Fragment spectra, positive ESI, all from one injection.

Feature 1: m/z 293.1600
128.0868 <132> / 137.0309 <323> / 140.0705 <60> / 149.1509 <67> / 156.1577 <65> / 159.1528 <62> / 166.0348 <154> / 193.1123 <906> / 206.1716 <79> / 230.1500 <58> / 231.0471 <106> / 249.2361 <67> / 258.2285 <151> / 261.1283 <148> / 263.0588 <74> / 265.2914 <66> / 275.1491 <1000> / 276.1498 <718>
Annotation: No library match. No confident formula. Mass differences fit H2O to 275.1491. By mass alone: 140.0705 C7H10NO2+. It comes off at 4.3 min.

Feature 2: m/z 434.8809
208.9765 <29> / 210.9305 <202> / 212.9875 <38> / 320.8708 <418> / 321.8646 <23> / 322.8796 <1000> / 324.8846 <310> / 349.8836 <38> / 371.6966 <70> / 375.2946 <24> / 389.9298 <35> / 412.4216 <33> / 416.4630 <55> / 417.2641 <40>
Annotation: Likely inorganic or metal-containing ion. It comes off at 0.9 min.

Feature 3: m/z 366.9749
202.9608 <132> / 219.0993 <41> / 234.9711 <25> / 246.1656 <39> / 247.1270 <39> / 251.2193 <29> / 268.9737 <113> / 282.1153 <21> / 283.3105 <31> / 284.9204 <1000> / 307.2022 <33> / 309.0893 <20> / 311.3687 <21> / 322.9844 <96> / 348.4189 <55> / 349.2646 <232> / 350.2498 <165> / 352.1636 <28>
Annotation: Reads as salt cluster ion (C8H12O8Na4K+). This scan alone may not settle the call. It comes off at 3.4 min.

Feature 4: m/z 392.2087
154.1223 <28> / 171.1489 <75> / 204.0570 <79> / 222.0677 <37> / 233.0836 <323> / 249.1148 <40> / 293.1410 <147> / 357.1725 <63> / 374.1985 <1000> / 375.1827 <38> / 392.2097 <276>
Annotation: C21H31ClN3O2+; most likely C21H30ClN3O2 as [M+H]+. No structure assigned. It comes off at 4.3 min.
Peaks:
  392.2097 = C21H31ClN3O2+ (precursor)
  374.1985 = C21H29ClN3O+ (loss of H2O)
  357.1725 = C21H26ClN2O+ (loss of H2O + NH3)
  293.1410 = C16H22ClN2O+ (loss of C5H9NO)
  249.1148 = C14H18ClN2+
  233.0836 = C13H14ClN2+
  204.0570 = C12H11ClN+
  171.1489 = C9H19N2O+

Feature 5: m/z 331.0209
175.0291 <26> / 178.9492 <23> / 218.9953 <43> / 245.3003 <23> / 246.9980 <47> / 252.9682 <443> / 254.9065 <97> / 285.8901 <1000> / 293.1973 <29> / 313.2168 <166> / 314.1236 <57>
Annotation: Likely inorganic or metal-containing ion. This scan alone may not settle the call. It comes off at 0.4 min.

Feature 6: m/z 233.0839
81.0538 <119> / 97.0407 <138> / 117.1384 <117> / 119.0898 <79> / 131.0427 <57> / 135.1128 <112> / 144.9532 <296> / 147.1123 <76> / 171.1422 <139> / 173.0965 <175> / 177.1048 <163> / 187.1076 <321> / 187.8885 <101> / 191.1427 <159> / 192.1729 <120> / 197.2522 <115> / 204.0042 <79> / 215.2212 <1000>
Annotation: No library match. No confident formula. It comes off at 5.4 min.

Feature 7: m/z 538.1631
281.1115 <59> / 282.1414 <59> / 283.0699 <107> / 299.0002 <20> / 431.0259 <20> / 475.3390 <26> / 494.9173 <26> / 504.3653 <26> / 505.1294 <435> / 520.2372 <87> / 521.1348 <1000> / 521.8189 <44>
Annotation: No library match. Formula candidates: C21H27F3N3O10+, score 0.15; C27H28N3O7S+, score 0.15. It comes off at 2.0 min.

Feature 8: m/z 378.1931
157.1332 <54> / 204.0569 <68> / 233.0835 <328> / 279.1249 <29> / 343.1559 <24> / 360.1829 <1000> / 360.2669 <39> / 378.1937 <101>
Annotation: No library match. Formula candidates: C20H29ClN3O2+, score 0.66; C17H32NO6S+, score 0.34. If right, neutral C20H28ClN3O2, [M+H]+. If C20H29ClN3O2+: fragment formulas: 360.1829 C20H27ClN3O+, 233.0835 C13H14ClN2+, 204.0569 C12H11ClN+, 157.1332 C8H17N2O+. Mass differences fit H2O to 360.1829. It comes off at 4.1 min.

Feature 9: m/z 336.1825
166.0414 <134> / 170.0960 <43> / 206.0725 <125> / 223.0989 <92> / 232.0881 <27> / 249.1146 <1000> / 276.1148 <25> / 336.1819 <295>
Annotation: C18H27ClN3O+; most likely C18H26ClN3O as [M+H]+. No structure assigned. It comes off at 4.6 min.
Peaks:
  336.1819 = C18H27ClN3O+ (precursor)
  249.1146 = C14H18ClN2+ (loss of C4H9NO)
  223.0989 = C12H16ClN2+
  206.0725 = C12H13ClN+
  170.0960 = C12H12N+
  166.0414 = C9H9ClN+

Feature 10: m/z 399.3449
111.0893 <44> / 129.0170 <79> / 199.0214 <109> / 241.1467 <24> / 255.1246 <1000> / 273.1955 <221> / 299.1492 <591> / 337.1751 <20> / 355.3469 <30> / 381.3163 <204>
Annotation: Composition C24H47O4+; not identified further. This scan alone may not settle the call. Some main peaks are unassigned, so the spectrum may be mixed. It comes off at 2.1 min.

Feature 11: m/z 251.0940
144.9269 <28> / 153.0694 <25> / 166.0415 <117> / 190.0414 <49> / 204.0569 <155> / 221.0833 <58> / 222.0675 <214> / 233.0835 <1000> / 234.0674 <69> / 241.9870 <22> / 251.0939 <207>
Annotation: C13H16ClN2O+; most likely C13H15ClN2O as [M+H]+. No structure assigned. It comes off at 5.2 min.
Peaks:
  251.0939 = C13H16ClN2O+ (precursor)
  234.0674 = C13H13ClNO+ (loss of NH3)
  233.0835 = C13H14ClN2+ (loss of H2O)
  222.0675 = C12H13ClNO+ (loss of CH3N)
  221.0833 = C12H14ClN2+ (loss of CH2O)
  204.0569 = C12H11ClN+ (loss of CH5NO)
  190.0414 = C11H9ClN+ (loss of C2H7NO)
  166.0415 = C9H9ClN+ (loss of C4H7NO)

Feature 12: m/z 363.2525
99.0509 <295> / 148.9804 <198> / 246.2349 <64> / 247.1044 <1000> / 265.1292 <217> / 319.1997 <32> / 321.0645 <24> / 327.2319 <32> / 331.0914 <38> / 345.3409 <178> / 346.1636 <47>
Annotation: Best ion formula, uncertain: C22H35O4+. This scan alone may not settle the call. Some main peaks are unassigned, so the spectrum may be mixed. It comes off at 3.7 min.

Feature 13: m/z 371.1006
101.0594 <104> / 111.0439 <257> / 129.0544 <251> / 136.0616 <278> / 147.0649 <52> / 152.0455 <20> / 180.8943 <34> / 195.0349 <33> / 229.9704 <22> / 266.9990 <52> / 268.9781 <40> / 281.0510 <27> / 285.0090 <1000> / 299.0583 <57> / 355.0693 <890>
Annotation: Likely siloxane background ion. This scan alone may not settle the call. It comes off at 3.6 min.

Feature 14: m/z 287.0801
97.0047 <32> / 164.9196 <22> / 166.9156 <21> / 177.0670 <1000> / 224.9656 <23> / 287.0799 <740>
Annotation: Best ion formula, uncertain: C9H21O6P2+. It comes off at 2.5 min.
Peaks:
  287.0799 = C9H21O6P2+ (precursor)
  177.0670 = C7H14O3P+
Structure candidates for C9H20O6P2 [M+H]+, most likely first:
  29% CCC1(COP(C)(=O)OC)COP(C)(=O)OC1
  71% none of these

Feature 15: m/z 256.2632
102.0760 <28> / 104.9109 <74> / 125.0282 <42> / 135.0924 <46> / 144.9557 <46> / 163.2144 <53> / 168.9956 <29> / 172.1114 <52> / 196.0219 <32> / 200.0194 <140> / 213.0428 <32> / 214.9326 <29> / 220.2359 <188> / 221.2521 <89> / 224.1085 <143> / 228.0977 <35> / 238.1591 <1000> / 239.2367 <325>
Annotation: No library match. No confident formula. Mass differences fit NH3 to 239.2367. It comes off at 3.5 min.

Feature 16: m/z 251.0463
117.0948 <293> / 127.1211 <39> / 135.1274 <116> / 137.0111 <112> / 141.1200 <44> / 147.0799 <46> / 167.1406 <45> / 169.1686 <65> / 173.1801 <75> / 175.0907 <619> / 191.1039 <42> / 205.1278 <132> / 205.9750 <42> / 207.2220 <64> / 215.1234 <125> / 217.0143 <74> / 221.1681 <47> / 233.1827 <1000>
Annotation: Likely inorganic or metal-containing ion. This scan alone may not settle the call. It comes off at 1.5 min.

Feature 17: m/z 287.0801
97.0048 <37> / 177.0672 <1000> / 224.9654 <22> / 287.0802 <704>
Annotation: Best ion formula, uncertain: C9H21O6P2+. It comes off at 1.4 min.
Peaks:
  287.0802 = C9H21O6P2+ (precursor)
  177.0672 = C7H14O3P+
Structure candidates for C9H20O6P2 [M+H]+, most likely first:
  29% CCC1(COP(C)(=O)OC)COP(C)(=O)OC1
  71% none of these

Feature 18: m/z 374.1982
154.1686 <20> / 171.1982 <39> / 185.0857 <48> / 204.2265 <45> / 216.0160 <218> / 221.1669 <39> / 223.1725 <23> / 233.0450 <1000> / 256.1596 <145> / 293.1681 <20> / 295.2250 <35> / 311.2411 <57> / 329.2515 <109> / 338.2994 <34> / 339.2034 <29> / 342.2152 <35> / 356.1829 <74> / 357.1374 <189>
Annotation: Best ion formula, uncertain: C21H29ClN3O+. This scan alone may not settle the call. Some main peaks are unassigned, so the spectrum may be mixed. It comes off at 4.5 min.

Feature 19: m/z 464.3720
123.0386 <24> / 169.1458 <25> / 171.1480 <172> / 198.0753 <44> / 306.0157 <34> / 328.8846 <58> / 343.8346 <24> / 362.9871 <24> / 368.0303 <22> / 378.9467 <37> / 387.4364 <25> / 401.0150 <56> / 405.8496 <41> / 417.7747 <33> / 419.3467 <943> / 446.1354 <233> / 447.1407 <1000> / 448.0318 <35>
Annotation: Best ion formula, uncertain: C28H50NO4+. This scan alone may not settle the call. Some main peaks are unassigned, so the spectrum may be mixed. It comes off at 0.8 min.

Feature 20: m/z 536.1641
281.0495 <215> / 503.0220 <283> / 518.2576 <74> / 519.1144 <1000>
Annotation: Likely siloxane background ion. This scan alone may not settle the call. It comes off at 3.7 min.

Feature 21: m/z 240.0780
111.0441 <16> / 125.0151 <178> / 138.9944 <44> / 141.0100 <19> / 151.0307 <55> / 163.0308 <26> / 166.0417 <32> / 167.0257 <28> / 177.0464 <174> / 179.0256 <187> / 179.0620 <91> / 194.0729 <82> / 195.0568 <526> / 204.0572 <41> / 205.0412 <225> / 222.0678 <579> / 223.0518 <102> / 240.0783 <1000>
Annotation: Likely Hydroxynorketamine, NC1(c2ccccc2Cl)CCCC(O)C1=O (C12H14ClNO2, [M+H]+). It comes off at 3.7 min.
Peaks:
  240.0783 = C12H15ClNO2+ (precursor)
  223.0518 = C12H12ClO2+ (loss of NH3)
  222.0678 = C12H13ClNO+ (loss of H2O)
  205.0412 = C12H10ClO+ (loss of H2O + NH3)
  204.0572 = C12H11ClN+ (loss of 2 H2O)
  195.0568 = C11H12ClO+ (loss of CH3NO)
  194.0729 = C11H13ClN+ (loss of CH2O2)
  179.0620 = C11H12Cl+ (loss of CH3NO2)
  179.0256 = C10H8ClO+ (loss of C2H7NO)
  177.0464 = C11H10Cl+ (loss of CH5NO2)
  167.0257 = C9H8ClO+ (loss of C3H7NO)
  166.0417 = C9H9ClN+ (loss of C3H6O2)
  163.0308 = C10H8Cl+ (loss of C2H7NO2)
  151.0307 = C9H8Cl+ (loss of C3H7NO2)
  138.9944 = C7H4ClO+
  125.0151 = C7H6Cl+ chlorobenzyl
Structure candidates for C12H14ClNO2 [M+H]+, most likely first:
  72% Hydroxynorketamine, NC1(c2ccccc2Cl)CCCC(O)C1=O
  5% 2-amino-2-(2-chlorophenyl)-5-hydroxycyclohexan-1-one, NC1(c2ccccc2Cl)CCC(O)CC1=O
  23% none of these

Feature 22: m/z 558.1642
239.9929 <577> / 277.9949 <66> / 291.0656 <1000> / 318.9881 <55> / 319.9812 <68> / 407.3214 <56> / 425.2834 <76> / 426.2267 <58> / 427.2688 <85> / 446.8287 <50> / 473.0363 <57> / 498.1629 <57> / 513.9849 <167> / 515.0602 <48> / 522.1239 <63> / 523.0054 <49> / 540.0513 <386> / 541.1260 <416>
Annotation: Best ion formula, uncertain: C20H32NO17+. It comes off at 4.0 min.
Peaks:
  291.0656 = C18H11O4+

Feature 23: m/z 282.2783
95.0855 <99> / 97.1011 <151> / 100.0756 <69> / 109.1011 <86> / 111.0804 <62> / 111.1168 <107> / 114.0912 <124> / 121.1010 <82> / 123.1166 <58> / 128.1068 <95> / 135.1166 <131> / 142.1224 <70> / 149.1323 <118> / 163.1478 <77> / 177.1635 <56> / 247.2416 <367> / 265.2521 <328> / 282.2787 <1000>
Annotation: Tentatively the lipid FA 18:1 amide (C18H35NO, [M+H]+). It comes off at 4.3 min.
Peaks:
  282.2787 = C18H36NO+ (precursor)
  265.2521 = C18H33O+ (loss of NH3)
  247.2416 = C18H31+ (loss of H2O + NH3)
  149.1323 = C11H17+
  142.1224 = C8H16NO+
  135.1166 = C10H15+
  128.1068 = C7H14NO+
  123.1166 = C9H15+
  121.1010 = C9H13+
  114.0912 = C6H12NO+
  111.1168 = C8H15+
  111.0804 = C7H11O+
  109.1011 = C8H13+
  100.0756 = C5H10NO+
  97.1011 = C7H13+
  95.0855 = C7H11+

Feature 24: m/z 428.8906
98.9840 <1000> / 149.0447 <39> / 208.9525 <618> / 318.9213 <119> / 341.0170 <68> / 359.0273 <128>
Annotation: Likely Tris(1,3-dichloro-2-propyl) phosphate, O=P(OC(CCl)CCl)(OC(CCl)CCl)OC(CCl)CCl or a close isomer (C9H15Cl6O4P, [M+H]+). It comes off at 3.6 min.
Peaks:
  208.9525 = C3H8Cl2O4P+
Structure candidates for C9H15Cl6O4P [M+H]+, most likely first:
  40% Tris(1,3-dichloro-2-propyl) phosphate, O=P(OC(CCl)CCl)(OC(CCl)CCl)OC(CCl)CCl
  60% none of these

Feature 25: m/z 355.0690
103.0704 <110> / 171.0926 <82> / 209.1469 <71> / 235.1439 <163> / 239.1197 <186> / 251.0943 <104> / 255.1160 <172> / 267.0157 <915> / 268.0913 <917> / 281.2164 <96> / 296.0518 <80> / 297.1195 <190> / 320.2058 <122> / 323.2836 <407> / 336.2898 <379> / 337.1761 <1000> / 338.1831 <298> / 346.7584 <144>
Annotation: Likely siloxane background ion. This scan alone may not settle the call. It comes off at 3.8 min.

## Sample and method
Sample origin: Mus musculus
Mass spectrometer: LTQ Orbitrap Velos
Study design: Lipidomics of C57BL/6J mouse cortex after infection with wild-type West Nile virus, an E218A mutant, or mock inoculation with PBS. Samples were collected at 1, 2, 4 and 6 days after infection with 5 mice per group.
Run details: strain: C57BL/6J; treatment: West Nile virus E218A mutant; time: 4 days; extract: MPLEx chloroform/methanol, lipid phase; method: LC-MS/MS lipidomics, positive mode, C18 150 mm; material: brain cortex
Project: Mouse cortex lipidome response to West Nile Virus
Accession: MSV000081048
